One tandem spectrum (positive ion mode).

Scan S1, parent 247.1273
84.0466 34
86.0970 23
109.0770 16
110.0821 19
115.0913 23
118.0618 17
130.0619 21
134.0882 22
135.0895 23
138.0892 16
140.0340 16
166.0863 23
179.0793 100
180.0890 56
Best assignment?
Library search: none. No confident formula. Small ions: 109.0770 C6H9N2+, 86.0970 C5H12N+. Often a marker: 86.0970 (leucine or isoleucine immonium); isomers are possible. Observed at 0.8 min.

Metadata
Organism: Staphylococcus aureus
Acquired on: maxis
Preparation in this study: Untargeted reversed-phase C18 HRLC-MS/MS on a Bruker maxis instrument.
Medium: RPMI
Study: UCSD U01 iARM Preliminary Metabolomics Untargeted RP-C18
